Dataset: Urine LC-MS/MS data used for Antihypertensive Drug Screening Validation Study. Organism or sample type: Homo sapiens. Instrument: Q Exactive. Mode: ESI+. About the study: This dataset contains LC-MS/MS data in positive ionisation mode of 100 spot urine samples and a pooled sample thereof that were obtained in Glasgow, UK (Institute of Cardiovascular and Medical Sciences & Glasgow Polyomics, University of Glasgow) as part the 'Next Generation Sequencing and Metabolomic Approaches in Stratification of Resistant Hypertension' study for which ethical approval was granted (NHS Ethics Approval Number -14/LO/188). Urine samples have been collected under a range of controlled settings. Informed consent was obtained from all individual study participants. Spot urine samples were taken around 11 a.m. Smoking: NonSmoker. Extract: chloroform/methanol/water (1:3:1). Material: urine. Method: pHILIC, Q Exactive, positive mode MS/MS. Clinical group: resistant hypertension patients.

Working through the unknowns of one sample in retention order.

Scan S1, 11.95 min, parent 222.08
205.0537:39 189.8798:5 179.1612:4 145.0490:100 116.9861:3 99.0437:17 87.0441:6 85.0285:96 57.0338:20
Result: Fragments with one fitting formula: 87.0441 C4H7O2+, 85.0285 C4H5O2+, 57.0338 C3H5O+.

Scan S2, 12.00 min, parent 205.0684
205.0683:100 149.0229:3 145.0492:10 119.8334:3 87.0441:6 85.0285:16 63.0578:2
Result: Unassigned.

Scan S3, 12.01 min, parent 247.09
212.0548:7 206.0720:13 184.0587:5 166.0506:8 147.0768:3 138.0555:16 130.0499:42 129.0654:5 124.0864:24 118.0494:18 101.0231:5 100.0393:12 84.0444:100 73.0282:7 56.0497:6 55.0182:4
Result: Fragments with one fitting formula: 129.0654 C5H9N2O2+, 124.0864 C6H10N3+, 118.0494 C4H8NO3+, 84.0444 C4H6NO+, 73.0282 C3H5O2+, 56.0497 C3H6N+. Possible markers: 84.0444 (glutamate or glutamine fragment).

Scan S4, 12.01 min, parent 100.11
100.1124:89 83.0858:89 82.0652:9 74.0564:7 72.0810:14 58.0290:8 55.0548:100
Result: Unknown.

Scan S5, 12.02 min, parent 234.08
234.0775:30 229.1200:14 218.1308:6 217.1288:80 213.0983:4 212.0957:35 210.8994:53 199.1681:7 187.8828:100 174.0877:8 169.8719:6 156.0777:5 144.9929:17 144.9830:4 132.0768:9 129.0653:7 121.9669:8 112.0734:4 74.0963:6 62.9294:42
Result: Reads as inorganic or metal-containing ion. A better scan would help confirm this. (p = 0.78)

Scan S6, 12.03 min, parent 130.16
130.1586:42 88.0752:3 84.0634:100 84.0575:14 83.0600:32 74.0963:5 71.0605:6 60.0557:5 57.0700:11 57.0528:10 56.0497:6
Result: Fragments with one fitting formula: 57.0700 C4H9+.

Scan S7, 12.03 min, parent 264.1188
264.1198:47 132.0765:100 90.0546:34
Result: Fragments with one fitting formula: 90.0546 C3H8NO2+.

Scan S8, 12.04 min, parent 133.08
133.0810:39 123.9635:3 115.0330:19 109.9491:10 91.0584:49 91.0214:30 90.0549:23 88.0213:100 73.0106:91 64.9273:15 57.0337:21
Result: Ion formula probably C4H10N3O2+. What was isolated is the M+1 isotope of that ion.

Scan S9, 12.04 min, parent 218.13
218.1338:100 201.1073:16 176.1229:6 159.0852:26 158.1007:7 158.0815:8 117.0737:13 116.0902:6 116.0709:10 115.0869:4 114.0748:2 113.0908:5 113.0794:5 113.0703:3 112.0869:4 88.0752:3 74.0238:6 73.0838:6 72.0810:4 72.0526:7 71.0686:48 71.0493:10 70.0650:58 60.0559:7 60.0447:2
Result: Fragments with one fitting formula: 112.0869 C5H10N3+, 88.0752 C4H10NO+, 72.0810 C4H10N+, 71.0493 C4H7O+, 70.0650 C4H8N+. Possible markers: 70.0650 (proline immonium).

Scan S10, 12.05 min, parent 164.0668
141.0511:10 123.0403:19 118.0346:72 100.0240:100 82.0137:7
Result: Reads as magnesium adduct ion (MgC6H10N3O+). (p = 0.56)

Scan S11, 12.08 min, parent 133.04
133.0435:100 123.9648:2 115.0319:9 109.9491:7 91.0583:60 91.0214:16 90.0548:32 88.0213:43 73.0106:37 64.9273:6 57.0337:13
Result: Fragments with one fitting formula: 57.0337 C3H5O+.

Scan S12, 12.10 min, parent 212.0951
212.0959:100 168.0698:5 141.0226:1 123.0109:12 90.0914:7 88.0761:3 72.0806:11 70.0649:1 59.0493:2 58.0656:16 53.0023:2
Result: Fragments with one fitting formula: 90.0914 C4H12NO+, 88.0761 C4H10NO+, 72.0806 C4H10N+, 59.0493 C3H7O+, 58.0656 C3H8N+.

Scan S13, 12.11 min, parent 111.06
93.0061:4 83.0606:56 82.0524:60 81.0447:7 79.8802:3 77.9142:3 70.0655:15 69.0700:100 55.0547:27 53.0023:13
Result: Not annotated.

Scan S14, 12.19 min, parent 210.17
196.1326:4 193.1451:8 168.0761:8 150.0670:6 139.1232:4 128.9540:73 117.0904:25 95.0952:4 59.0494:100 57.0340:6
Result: Unknown.

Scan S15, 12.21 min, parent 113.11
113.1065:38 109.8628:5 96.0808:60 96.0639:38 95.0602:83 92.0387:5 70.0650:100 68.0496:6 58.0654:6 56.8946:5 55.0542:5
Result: No confident match or formula.

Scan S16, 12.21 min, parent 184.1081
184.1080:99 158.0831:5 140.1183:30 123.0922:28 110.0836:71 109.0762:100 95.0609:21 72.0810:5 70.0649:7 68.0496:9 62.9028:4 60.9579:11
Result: Fragments with one fitting formula: 140.1183 C7H14N3+, 123.0922 C7H11N2+, 109.0762 C6H9N2+, 95.0609 C5H7N2+, 72.0810 C4H10N+, 70.0649 C4H8N+, 68.0496 C4H6N+.
